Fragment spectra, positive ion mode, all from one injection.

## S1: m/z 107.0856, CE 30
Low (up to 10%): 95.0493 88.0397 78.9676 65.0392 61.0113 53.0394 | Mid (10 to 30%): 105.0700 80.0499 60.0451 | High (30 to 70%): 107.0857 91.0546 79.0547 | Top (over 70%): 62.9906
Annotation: Ion formula C8H11+; adduct and structure open. The spectrum may be mixed. It comes off at 0.8 min.

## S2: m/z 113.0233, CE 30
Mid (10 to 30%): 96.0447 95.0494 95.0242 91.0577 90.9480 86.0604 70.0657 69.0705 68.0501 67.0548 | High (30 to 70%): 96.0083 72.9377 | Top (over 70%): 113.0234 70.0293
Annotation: Formula: undetermined. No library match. The spectrum may be mixed. It comes off at 0.8 min.

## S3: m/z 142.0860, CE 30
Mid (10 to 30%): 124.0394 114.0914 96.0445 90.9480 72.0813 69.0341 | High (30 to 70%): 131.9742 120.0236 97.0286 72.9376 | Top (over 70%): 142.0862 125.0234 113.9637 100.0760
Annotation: Ion formula C7H12NO2+; adduct and structure open. The spectrum may be mixed. It comes off at 0.8 min.

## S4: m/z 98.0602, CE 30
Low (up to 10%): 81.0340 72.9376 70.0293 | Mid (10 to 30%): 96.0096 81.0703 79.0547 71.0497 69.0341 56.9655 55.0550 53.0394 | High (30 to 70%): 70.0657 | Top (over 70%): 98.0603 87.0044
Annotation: Tentative composition C5H8NO+. The call may need more than this one scan. The spectrum may be mixed. It comes off at 0.8 min.

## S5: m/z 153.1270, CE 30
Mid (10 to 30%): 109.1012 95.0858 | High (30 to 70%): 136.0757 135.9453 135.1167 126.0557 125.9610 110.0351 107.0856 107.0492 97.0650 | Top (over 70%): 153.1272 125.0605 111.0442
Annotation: Ion formula C10H17O+; adduct and structure open. The spectrum may be mixed. It comes off at 0.8 min.

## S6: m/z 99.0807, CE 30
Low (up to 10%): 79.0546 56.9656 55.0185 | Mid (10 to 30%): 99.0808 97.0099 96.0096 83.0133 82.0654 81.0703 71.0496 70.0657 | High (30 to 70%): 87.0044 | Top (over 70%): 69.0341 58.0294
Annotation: Low-mass fragments fit 81.0703 C6H9+, 71.0496 C4H7O+, 70.0657 C4H8N+, 69.0341 C4H5O+. Formula: undetermined. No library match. The spectrum may be mixed. It comes off at 0.8 min.

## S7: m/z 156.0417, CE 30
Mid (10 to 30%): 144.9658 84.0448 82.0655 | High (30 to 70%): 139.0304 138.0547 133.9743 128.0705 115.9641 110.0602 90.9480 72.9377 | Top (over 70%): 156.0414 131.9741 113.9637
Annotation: Tentative composition C8H7NNaO+. Another ion of the same compound would help confirm this. Some main peaks are unassigned, so the spectrum may be mixed. The spectrum may be mixed. It comes off at 0.8 min.

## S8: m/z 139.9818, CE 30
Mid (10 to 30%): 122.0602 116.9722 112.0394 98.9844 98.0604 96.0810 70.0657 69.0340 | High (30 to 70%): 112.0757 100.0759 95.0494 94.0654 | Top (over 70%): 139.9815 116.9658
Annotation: Formula: undetermined. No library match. The spectrum may be mixed. It comes off at 0.8 min.

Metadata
Organism: Mus musculus
Acquired on: Thermo Q Exactive Orbitrap
Study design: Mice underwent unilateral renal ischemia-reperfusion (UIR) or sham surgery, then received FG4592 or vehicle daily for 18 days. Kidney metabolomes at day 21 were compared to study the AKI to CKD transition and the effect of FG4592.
Treatment: unilateral ischemia-reperfusion (UIR)
Method: positive mode
Strain: C57BL/6
Time: day 21 after surgery
Material: kidney
Title: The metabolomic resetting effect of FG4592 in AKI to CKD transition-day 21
